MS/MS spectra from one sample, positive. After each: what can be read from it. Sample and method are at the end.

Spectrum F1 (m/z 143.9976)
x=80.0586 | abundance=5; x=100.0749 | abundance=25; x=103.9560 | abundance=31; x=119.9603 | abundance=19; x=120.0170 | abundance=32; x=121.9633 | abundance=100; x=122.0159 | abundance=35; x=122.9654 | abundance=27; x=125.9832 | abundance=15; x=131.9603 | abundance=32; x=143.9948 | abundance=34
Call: Likely inorganic or metal-containing ion. This scan alone may not settle the call. tR 4.8 min.

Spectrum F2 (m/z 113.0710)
x=86.0606 | abundance=100 | ion=C4H8NO+ loss of HCN; x=105.3025 | abundance=19; x=113.0739 | abundance=42
Call: Ion C5H9N2O+, likely [M+H]+ of C5H8N2O; structure open. This scan alone may not settle the call. tR 4.5 min.
Candidates for C5H8N2O [M+H]+, with the chance of each: morpholine-3-carbonitrile, N#CC1COCCN1 0.12 | not listed 0.88

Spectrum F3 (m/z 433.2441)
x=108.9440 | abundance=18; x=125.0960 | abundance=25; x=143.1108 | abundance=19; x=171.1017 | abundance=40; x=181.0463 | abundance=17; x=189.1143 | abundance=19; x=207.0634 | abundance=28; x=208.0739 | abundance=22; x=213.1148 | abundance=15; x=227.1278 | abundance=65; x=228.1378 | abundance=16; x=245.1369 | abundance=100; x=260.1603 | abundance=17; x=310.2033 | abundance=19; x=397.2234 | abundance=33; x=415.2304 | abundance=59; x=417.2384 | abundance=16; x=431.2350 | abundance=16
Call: The ion is C21H37O9+. This scan alone may not settle the call. tR 4.4 min.

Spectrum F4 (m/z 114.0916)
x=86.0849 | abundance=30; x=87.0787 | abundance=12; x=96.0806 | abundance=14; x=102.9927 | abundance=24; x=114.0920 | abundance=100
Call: Ion formula probably C6H12NO+. This scan alone may not settle the call. tR 4.5 min.

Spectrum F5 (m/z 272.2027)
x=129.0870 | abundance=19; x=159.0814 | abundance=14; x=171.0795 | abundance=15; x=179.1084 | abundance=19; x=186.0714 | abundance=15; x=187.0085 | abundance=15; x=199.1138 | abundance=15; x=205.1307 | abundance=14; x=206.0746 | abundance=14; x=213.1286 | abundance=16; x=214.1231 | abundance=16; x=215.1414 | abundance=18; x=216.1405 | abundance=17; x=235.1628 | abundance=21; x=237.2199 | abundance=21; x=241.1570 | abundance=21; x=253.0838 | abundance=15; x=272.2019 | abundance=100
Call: Ion formula probably C18H26NO+. tR 3.5 min.

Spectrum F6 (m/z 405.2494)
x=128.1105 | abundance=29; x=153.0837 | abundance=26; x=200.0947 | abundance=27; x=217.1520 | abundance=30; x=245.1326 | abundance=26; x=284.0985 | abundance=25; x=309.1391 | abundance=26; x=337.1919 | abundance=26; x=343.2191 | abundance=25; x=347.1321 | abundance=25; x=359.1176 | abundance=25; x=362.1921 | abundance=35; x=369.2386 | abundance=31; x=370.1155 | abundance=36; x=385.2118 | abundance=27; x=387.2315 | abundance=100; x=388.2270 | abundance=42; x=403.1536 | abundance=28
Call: Ion formula probably C21H35F2O5+. This scan alone may not settle the call. Some main peaks are unassigned, so the spectrum may be mixed. tR 4.3 min.

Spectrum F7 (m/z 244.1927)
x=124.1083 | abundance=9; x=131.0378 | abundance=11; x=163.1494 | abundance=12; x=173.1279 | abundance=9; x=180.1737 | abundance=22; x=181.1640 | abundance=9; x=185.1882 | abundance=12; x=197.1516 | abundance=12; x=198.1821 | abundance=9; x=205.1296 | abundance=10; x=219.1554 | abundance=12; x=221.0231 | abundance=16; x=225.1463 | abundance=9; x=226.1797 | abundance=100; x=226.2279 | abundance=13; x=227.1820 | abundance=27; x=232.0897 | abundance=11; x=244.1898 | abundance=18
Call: Ion C13H26NO3+, likely [M+H]+ of C13H25NO3; structure open. tR 4.2 min.

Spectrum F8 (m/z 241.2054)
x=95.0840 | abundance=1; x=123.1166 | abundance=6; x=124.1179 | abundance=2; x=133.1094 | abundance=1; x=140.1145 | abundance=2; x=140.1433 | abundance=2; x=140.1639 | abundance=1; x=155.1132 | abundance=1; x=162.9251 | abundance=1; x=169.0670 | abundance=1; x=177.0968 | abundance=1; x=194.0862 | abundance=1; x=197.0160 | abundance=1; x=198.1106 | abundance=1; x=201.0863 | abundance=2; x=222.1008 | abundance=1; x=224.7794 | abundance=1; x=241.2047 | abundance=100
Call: Unknown. tR 3.6 min.

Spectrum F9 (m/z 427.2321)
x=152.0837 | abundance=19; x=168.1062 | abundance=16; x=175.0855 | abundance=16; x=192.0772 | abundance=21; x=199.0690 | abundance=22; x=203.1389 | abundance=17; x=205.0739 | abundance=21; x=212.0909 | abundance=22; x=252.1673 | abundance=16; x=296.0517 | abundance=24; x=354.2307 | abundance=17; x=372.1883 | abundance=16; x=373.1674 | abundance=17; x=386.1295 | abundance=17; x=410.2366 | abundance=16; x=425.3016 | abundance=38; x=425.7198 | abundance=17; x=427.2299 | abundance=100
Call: Ion formula probably C21H34F2NaO5+. This ion alone may not settle the call. Some main peaks are unassigned, so the spectrum may be mixed. tR 4.2 min.

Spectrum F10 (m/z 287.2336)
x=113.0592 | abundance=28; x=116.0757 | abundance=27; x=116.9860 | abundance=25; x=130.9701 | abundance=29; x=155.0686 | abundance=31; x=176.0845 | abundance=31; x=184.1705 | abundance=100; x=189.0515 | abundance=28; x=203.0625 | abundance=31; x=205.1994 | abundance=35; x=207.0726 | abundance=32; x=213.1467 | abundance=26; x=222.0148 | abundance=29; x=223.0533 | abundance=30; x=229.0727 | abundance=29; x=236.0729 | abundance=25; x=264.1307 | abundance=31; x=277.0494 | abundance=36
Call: Ion formula probably C15H31N2O3+. This scan alone may not settle the call. Some main peaks are unassigned, so the spectrum may be mixed. tR 3.3 min.

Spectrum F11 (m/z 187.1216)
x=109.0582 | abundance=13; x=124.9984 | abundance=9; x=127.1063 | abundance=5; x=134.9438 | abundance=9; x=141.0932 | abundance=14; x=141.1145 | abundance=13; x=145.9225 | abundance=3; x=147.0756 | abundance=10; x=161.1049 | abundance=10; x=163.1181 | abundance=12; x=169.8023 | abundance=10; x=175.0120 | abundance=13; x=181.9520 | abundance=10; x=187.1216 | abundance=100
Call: Losses from the precursor: CH2O2 to 141.1145. tR 4.3 min.

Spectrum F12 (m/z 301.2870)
x=95.0074 | abundance=9; x=113.0591 | abundance=9 | ion=C6H9O2+; x=135.0491 | abundance=9; x=165.8984 | abundance=8; x=192.1264 | abundance=8; x=232.0047 | abundance=9; x=240.2311 | abundance=100 | ion=C15H30NO+ loss of C2H7NO; x=241.2340 | abundance=34; x=249.1412 | abundance=8; x=258.1685 | abundance=9; x=258.8944 | abundance=9; x=276.9432 | abundance=9; x=281.1593 | abundance=9; x=283.1972 | abundance=9; x=288.0880 | abundance=12; x=291.0969 | abundance=10; x=299.1844 | abundance=39; x=301.2840 | abundance=79 | ion=C17H37N2O2+ (precursor)
Call: Ion formula probably C17H37N2O2+. tR 4.8 min.
Candidates for C17H36N2O2 [M+H]+, with the chance of each: lauramidopropyl dimethylamine oxide, CCCCCCCCCCCC(=O)NCCC[N+](C)(C)[O-] 0.38 | not listed 0.62

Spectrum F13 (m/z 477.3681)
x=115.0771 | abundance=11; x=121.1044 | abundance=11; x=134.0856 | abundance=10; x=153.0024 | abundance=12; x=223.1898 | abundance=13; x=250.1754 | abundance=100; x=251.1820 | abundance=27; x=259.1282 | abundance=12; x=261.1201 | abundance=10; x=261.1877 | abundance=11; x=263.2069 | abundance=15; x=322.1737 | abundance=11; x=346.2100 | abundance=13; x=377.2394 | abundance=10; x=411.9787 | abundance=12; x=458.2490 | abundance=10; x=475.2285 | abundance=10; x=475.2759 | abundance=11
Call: The ion is C26H50N2NaO4+. This ion alone may not settle the call. tR 4.6 min.

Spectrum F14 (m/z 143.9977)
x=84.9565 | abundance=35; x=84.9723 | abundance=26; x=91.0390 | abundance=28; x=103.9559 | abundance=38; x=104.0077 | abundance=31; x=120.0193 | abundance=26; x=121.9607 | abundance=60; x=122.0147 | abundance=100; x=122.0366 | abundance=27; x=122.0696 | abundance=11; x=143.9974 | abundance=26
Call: Likely inorganic or metal-containing ion. This scan alone may not settle the call. tR 4.4 min.

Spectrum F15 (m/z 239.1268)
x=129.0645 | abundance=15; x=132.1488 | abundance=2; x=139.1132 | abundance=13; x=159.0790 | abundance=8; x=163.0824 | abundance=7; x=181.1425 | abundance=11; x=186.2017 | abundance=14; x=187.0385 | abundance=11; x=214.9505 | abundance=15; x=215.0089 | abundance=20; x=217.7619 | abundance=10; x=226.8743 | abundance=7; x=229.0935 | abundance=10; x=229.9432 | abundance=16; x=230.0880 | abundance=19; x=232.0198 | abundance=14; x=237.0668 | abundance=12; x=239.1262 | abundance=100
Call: Ion formula probably C11H20NaO4+. This ion alone may not settle the call. Some main peaks are unassigned, so the spectrum may be mixed. tR 4.5 min.

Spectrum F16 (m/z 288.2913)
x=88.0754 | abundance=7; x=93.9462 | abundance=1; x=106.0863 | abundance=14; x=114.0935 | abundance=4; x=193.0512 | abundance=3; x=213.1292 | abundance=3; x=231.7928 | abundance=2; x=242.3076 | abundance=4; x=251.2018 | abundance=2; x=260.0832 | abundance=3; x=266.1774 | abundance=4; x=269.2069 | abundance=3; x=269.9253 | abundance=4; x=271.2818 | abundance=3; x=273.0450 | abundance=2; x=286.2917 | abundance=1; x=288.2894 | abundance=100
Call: The ion is C17H38NO2+. tR 4.9 min.

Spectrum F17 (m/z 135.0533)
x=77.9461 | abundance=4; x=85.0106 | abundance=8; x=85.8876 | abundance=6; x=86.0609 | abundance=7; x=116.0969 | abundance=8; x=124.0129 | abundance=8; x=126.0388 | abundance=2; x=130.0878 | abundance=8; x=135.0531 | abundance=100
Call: Ion formula probably C5H8N2NaO+. This ion alone may not settle the call. tR 4.3 min.

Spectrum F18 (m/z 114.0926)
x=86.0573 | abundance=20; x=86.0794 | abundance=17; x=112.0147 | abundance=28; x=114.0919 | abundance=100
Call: Ion formula probably C6H12NO+. tR 3.6 min.

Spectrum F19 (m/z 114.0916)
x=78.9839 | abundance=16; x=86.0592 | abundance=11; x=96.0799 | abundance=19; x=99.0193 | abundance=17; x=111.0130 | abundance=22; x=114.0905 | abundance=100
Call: Ion formula probably C6H12NO+. This scan alone may not settle the call. tR 4.1 min.

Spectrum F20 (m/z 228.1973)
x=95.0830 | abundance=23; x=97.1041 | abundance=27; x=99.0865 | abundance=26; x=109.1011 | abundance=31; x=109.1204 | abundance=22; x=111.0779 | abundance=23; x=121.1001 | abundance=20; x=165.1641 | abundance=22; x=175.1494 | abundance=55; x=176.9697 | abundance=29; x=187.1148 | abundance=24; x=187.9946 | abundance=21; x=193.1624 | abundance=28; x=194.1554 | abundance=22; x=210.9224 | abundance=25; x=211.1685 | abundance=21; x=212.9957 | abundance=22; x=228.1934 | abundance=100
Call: Losses from the precursor: NH3 to 211.1685. Fragments with one fitting formula: 165.1641 C12H21+, 109.1011 C8H13+. tR 4.5 min.

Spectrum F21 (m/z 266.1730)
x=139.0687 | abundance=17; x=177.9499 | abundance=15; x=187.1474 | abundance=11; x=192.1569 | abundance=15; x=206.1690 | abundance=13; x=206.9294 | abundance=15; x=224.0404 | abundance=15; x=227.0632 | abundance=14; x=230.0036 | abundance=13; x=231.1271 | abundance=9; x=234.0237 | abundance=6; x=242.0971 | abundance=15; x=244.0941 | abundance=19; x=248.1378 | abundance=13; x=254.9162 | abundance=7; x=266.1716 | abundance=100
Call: Ion formula probably C13H25NNaO3+. This ion alone may not settle the call. tR 4.2 min.

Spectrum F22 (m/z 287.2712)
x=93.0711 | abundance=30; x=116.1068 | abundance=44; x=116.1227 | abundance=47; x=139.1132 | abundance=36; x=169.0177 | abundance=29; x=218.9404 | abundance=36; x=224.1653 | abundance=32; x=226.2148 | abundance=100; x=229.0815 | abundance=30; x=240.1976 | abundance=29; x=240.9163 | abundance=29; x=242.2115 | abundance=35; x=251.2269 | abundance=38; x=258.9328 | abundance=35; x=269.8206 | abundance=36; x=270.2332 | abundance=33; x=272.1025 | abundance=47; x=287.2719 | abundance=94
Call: Losses from the precursor: C2H7N to 242.2115. tR 4.6 min.

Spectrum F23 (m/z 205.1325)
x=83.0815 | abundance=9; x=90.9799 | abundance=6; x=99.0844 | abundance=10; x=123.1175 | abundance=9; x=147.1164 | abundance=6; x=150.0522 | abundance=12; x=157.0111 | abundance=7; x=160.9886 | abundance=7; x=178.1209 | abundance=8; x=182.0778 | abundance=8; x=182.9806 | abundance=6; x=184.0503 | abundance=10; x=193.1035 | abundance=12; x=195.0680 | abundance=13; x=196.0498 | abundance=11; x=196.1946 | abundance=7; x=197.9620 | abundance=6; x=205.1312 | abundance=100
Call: Losses from the precursor: HCN to 178.1209. Fragments with one fitting formula: 147.1164 C11H15+, 123.1175 C9H15+. tR 3.9 min.

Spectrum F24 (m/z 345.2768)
x=146.0810 | abundance=8 | ion=C6H12NO3+; x=172.1140 | abundance=4; x=173.9610 | abundance=5; x=175.0750 | abundance=4 | ion=C11H11O2+; x=175.1013 | abundance=4; x=181.2095 | abundance=4; x=184.1811 | abundance=4; x=195.2071 | abundance=5; x=226.2162 | abundance=81 | ion=C14H28NO+; x=227.2222 | abundance=17; x=239.8217 | abundance=4; x=240.2327 | abundance=100 | ion=C15H30NO+; x=241.2350 | abundance=29; x=242.2234 | abundance=5; x=343.2049 | abundance=5; x=343.2954 | abundance=22; x=343.3553 | abundance=4; x=345.2783 | abundance=21 | ion=C18H37N2O4+ (precursor)
Call: Ion C18H37N2O4+, likely [M+H]+ of C18H36N2O4; structure open. This scan alone may not settle the call. tR 4.6 min.
Candidates for C18H36N2O4 [M+H]+, with the chance of each: CCCCCCCCCCCC(=O)NCCN(CCO)CC(=O)O 0.41 | not listed 0.59

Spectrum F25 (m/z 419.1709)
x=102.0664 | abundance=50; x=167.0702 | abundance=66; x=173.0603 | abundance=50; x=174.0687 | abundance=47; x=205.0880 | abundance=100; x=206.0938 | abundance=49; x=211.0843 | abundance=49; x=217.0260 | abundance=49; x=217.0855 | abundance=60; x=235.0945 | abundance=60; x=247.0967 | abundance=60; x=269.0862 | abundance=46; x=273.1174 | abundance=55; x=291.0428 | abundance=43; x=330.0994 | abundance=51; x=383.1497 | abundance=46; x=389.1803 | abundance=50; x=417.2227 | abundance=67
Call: Ion formula probably C22H27O8+. This scan alone may not settle the call. Some main peaks are unassigned, so the spectrum may be mixed. tR 3.7 min.

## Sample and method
Organism or sample type: Homo sapiens
Instrument: maXis
Method: C18 reverse phase, ESI positive, maXis
Extract: ethanol-water (1:1)
Material: hand skin swab
Clinical group: healthy
Dataset: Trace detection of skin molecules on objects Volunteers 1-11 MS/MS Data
Keywords: proteomics
